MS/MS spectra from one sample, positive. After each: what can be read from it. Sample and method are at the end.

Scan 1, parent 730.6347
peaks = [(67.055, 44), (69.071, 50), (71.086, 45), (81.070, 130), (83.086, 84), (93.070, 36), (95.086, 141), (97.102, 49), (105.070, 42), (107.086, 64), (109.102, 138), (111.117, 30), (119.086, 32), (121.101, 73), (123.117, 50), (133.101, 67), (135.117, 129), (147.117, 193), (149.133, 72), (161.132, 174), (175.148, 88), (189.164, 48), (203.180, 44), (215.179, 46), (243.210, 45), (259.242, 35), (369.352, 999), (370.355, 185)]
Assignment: Formula candidates: C46H84NO5+ (score 0.72, explains 94%). Top candidate: [M+NH4]+ of C46H80O5. Assuming C46H84NO5+: fragment formulas: 369.352 C27H45+, 243.210 C18H27+, 215.179 C16H23+, 203.180 C15H23+, 189.164 C14H21+, 175.148 C13H19+, 161.132 C12H17+, 149.133 C11H17+, 147.117 C11H15+, 135.117 C10H15+, 133.101 C10H13+, 123.117 C9H15+, 121.101 C9H13+, 109.102 C8H13+, 107.086 C8H11+, 105.070 C8H9+, 97.102 C7H13+, 95.086 C7H11+, 83.086 C6H11+, 81.070 C6H9+, 71.086 C5H11+, 69.071 C5H9+, 67.055 C5H7+. It comes off at 11.2 min.

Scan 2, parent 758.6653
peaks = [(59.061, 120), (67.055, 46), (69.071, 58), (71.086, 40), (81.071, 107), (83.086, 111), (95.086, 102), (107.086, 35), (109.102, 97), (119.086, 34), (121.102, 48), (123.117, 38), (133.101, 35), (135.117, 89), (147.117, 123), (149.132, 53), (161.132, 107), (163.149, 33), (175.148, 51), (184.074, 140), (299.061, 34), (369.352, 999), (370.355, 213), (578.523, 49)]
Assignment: Small ions: 135.117 C10H15+, 109.102 C8H13+, 95.086 C7H11+, 83.086 C6H11+, 81.071 C6H9+, 69.071 C5H9+, 59.061 C2H7N2+. It comes off at 11.2 min.

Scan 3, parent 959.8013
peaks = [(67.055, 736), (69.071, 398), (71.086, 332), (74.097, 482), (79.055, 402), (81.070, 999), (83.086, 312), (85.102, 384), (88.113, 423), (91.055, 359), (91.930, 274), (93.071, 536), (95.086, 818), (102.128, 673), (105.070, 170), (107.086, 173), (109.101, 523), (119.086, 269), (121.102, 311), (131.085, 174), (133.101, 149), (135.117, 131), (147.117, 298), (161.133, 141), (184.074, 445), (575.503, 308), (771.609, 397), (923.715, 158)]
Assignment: Small ions: 161.133 C12H17+, 147.117 C11H15+, 135.117 C10H15+, 133.101 C10H13+, 121.102 C9H13+, 119.086 C9H11+, 109.101 C8H13+, 107.086 C8H11+, 105.070 C8H9+, 102.128 C6H16N+, 95.086 C7H11+, 93.071 C7H9+, 91.055 C7H7+, 88.113 C5H14N+, 85.102 C6H13+, 83.086 C6H11+, 81.070 C6H9+, 79.055 C6H7+, 74.097 C4H12N+, 71.086 C5H11+, 69.071 C5H9+, 67.055 C5H7+. It comes off at 11.2 min.

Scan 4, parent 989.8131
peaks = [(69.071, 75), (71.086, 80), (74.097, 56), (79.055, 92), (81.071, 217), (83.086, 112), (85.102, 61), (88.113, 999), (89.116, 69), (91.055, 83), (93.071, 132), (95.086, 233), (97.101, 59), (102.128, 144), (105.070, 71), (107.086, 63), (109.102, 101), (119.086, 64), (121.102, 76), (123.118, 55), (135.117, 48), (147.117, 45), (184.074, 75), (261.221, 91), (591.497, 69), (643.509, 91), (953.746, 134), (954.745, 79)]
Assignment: Small ions: 123.118 C9H15+, 121.102 C9H13+, 119.086 C9H11+, 109.102 C8H13+, 107.086 C8H11+, 105.070 C8H9+, 102.128 C6H16N+, 97.101 C7H13+, 95.086 C7H11+, 93.071 C7H9+, 91.055 C7H7+, 88.113 C5H14N+, 85.102 C6H13+, 83.086 C6H11+, 81.071 C6H9+, 79.055 C6H7+, 74.097 C4H12N+, 71.086 C5H11+, 69.071 C5H9+. It comes off at 11.2 min.

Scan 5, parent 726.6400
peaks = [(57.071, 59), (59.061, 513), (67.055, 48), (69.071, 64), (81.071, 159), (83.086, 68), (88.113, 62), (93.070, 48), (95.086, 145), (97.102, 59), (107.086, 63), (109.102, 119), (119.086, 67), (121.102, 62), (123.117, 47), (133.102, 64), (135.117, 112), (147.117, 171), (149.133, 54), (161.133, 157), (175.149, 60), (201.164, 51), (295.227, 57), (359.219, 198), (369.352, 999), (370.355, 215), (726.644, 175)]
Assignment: C47H84NO4+; most likely C47H80O4 as [M+NH4]+. No structure assigned. Likely class: Steroids and steroid derivatives. Confidence 0.91. It comes off at 11.2 min.
Peaks:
726.644 C47H84NO4+ precursor
369.352 C27H45+
295.227 C18H31O3+
201.164 C15H21+
175.149 C13H19+
161.133 C12H17+
149.133 C11H17+
147.117 C11H15+
135.117 C10H15+
133.102 C10H13+
123.117 C9H15+
121.102 C9H13+
119.086 C9H11+
109.102 C8H13+
107.086 C8H11+
97.102 C7H13+
95.086 C7H11+
93.070 C7H9+
83.086 C6H11+
81.071 C6H9+
69.071 C5H9+
67.055 C5H7+
57.071 C4H9+

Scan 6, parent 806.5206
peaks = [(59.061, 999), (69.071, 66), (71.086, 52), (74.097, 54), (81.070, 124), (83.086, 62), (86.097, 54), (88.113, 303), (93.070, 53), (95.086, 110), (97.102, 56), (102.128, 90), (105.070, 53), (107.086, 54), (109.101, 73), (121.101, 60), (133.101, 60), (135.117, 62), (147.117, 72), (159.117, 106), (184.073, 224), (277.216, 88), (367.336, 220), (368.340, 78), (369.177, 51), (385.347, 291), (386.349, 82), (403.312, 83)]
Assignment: Small ions: 135.117 C10H15+, 133.101 C10H13+, 121.101 C9H13+, 109.101 C8H13+, 107.086 C8H11+, 105.070 C8H9+, 102.128 C6H16N+, 97.102 C7H13+, 95.086 C7H11+, 93.070 C7H9+, 88.113 C5H14N+, 86.097 C5H12N+, 83.086 C6H11+, 81.070 C6H9+, 74.097 C4H12N+, 71.086 C5H11+, 69.071 C5H9+, 59.061 C2H7N2+. It comes off at 11.2 min.

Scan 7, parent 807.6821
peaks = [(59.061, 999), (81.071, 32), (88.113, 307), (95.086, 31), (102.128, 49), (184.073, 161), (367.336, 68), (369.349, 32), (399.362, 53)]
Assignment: Best ion formula, uncertain: C48H91N2O7+. Another ion of the same compound would help confirm this. Confidence 0.54. It comes off at 11.3 min.
Peaks:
102.128 C6H16N+
88.113 C5H14N+
59.061 C2H7N2+

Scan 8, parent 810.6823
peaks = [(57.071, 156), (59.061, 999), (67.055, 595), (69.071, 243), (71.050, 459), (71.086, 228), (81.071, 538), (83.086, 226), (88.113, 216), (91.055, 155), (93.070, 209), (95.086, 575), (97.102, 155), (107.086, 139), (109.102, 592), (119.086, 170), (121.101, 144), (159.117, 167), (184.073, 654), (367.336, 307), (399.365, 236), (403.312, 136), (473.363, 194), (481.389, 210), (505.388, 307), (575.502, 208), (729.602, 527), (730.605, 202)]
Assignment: Small ions: 159.117 C12H15+, 121.101 C9H13+, 119.086 C9H11+, 109.102 C8H13+, 107.086 C8H11+, 97.102 C7H13+, 95.086 C7H11+, 93.070 C7H9+, 91.055 C7H7+, 88.113 C5H14N+, 83.086 C6H11+, 81.071 C6H9+, 71.086 C5H11+, 69.071 C5H9+, 67.055 C5H7+, 59.061 C2H7N2+, 57.071 C4H9+. It comes off at 11.2 min.

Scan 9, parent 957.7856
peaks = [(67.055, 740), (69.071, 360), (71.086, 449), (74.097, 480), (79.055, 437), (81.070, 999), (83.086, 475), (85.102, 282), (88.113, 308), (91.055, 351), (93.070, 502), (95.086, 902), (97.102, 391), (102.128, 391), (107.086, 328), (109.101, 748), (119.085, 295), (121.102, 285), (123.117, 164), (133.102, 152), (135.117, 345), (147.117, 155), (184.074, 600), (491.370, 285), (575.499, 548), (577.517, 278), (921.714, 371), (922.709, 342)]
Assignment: Small ions: 135.117 C10H15+, 133.102 C10H13+, 123.117 C9H15+, 121.102 C9H13+, 119.085 C9H11+, 109.101 C8H13+, 107.086 C8H11+, 102.128 C6H16N+, 97.102 C7H13+, 95.086 C7H11+, 93.070 C7H9+, 91.055 C7H7+, 88.113 C5H14N+, 85.102 C6H13+, 83.086 C6H11+, 81.070 C6H9+, 79.055 C6H7+, 74.097 C4H12N+, 71.086 C5H11+, 69.071 C5H9+, 67.055 C5H7+. It comes off at 11.2 min.

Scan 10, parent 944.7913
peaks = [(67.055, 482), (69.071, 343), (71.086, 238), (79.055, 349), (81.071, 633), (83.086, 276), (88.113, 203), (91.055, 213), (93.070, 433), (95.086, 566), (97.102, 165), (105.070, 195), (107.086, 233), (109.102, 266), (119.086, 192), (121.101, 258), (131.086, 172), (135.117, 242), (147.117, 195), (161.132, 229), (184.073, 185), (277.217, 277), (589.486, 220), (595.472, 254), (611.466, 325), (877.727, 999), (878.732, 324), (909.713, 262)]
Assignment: Best ion formula, uncertain: C58H106NO8+. A better scan would help confirm this. Confidence 0.71. It comes off at 11.2 min.
Peaks:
877.727 C57H97O6+ (loss of CH9NO2)
589.486 C37H65O5+
277.217 C18H29O2+
161.132 C12H17+
147.117 C11H15+
135.117 C10H15+
131.086 C10H11+
121.101 C9H13+
119.086 C9H11+
109.102 C8H13+
107.086 C8H11+
105.070 C8H9+
97.102 C7H13+
95.086 C7H11+
93.070 C7H9+
91.055 C7H7+
83.086 C6H11+
81.071 C6H9+
79.055 C6H7+
71.086 C5H11+
69.071 C5H9+
67.055 C5H7+

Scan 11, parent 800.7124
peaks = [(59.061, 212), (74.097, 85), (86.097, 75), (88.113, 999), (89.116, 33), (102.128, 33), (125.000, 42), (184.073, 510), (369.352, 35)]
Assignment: Small ions: 88.113 C5H14N+, 86.097 C5H12N+, 74.097 C4H12N+, 59.061 C2H7N2+. It comes off at 11.2 min.

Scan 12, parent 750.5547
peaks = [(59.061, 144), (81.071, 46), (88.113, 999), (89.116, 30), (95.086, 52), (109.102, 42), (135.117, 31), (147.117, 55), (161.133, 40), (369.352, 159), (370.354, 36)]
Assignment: Small ions: 95.086 C7H11+, 88.113 C5H14N+, 59.061 C2H7N2+. It comes off at 11.2 min.

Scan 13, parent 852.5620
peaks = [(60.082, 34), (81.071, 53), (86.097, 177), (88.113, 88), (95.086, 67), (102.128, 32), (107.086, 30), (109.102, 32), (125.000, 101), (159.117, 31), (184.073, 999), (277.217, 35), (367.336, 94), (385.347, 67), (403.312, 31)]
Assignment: Small ions: 95.086 C7H11+, 88.113 C5H14N+, 86.097 C5H12N+, 81.071 C6H9+. It comes off at 11.2 min.

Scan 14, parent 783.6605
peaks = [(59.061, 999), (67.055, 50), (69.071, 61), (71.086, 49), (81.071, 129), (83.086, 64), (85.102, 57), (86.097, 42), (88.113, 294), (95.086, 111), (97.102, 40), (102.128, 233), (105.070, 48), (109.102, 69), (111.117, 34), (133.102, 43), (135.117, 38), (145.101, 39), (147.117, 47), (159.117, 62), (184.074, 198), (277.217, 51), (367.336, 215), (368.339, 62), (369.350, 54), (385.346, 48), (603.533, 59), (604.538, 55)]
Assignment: Small ions: 109.102 C8H13+, 102.128 C6H16N+, 95.086 C7H11+, 88.113 C5H14N+, 85.102 C6H13+, 83.086 C6H11+, 81.071 C6H9+, 69.071 C5H9+, 67.055 C5H7+, 59.061 C2H7N2+. It comes off at 11.2 min.

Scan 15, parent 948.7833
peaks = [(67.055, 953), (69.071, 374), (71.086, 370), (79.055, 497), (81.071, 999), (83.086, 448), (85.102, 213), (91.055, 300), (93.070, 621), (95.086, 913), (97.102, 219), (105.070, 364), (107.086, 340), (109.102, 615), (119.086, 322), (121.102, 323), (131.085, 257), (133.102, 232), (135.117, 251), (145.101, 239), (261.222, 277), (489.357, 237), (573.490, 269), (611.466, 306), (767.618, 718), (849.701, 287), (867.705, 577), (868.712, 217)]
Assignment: Small ions: 145.101 C11H13+, 135.117 C10H15+, 133.102 C10H13+, 121.102 C9H13+, 119.086 C9H11+, 109.102 C8H13+, 107.086 C8H11+, 105.070 C8H9+, 97.102 C7H13+, 95.086 C7H11+, 93.070 C7H9+, 91.055 C7H7+, 85.102 C6H13+, 83.086 C6H11+, 81.071 C6H9+, 79.055 C6H7+, 71.086 C5H11+, 69.071 C5H9+, 67.055 C5H7+. It comes off at 11.2 min.

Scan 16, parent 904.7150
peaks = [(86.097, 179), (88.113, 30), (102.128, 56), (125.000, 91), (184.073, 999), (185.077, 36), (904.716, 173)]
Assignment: C54H99NO7P+; most likely C54H98NO7P as [M+H]+. No structure assigned. Confidence 0.87. It comes off at 11.2 min.
Peaks:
904.716 C54H99NO7P+ precursor
125.000 C2H6O4P+
102.128 C6H16N+
86.097 C5H12N+

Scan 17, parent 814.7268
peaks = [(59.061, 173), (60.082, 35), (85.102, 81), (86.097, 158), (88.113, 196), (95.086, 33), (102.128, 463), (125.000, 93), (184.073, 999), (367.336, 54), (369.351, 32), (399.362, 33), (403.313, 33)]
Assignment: Small ions: 102.128 C6H16N+, 88.113 C5H14N+, 86.097 C5H12N+, 85.102 C6H13+, 59.061 C2H7N2+. It comes off at 11.2 min.

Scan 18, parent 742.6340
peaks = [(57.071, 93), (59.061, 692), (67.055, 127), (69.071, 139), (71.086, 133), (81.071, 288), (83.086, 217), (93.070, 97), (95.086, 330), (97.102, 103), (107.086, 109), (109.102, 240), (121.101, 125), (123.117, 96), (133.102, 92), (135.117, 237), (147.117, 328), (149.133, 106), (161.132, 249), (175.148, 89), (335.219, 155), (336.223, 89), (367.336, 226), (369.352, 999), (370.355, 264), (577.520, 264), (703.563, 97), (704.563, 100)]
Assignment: C47H84NO5+; most likely C47H80O5 as [M+NH4]+. No structure assigned. Confidence 0.71. It comes off at 11.2 min.
Peaks:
577.520 C37H69O4+
369.352 C27H45+
367.336 C27H43+
175.148 C13H19+
161.132 C12H17+
149.133 C11H17+
147.117 C11H15+
135.117 C10H15+
133.102 C10H13+
123.117 C9H15+
121.101 C9H13+
109.102 C8H13+
107.086 C8H11+
97.102 C7H13+
95.086 C7H11+
93.070 C7H9+
83.086 C6H11+
81.071 C6H9+
71.086 C5H11+
69.071 C5H9+
67.055 C5H7+
57.071 C4H9+
Ranked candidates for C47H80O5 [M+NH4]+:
CCCCCC(O)C=CC1C(O)CC(O)C1CCCCCCC(=O)OC1CCC2(C)C(=CCC3C2CCC2(C)C(C(C)CCCC(C)C)CCC32)C1 25%
not listed 75%

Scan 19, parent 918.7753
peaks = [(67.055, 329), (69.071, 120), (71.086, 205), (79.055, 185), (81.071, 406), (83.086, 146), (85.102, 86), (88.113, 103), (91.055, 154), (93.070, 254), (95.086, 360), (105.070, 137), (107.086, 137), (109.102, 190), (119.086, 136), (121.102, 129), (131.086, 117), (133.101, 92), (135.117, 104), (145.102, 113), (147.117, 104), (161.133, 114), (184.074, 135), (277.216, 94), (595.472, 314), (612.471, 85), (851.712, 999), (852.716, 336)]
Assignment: Small ions: 147.117 C11H15+, 145.102 C11H13+, 135.117 C10H15+, 131.086 C10H11+, 121.102 C9H13+, 119.086 C9H11+, 109.102 C8H13+, 107.086 C8H11+, 105.070 C8H9+, 95.086 C7H11+, 93.070 C7H9+, 91.055 C7H7+, 88.113 C5H14N+, 85.102 C6H13+, 83.086 C6H11+, 81.071 C6H9+, 79.055 C6H7+, 71.086 C5H11+, 69.071 C5H9+, 67.055 C5H7+. It comes off at 11.2 min.

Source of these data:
Sample origin: Homo sapiens
Study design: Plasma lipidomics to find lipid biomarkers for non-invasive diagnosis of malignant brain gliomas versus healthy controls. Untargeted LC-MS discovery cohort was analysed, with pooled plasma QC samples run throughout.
Extract: chloroform/methanol (2:1)
Material: plasma
Data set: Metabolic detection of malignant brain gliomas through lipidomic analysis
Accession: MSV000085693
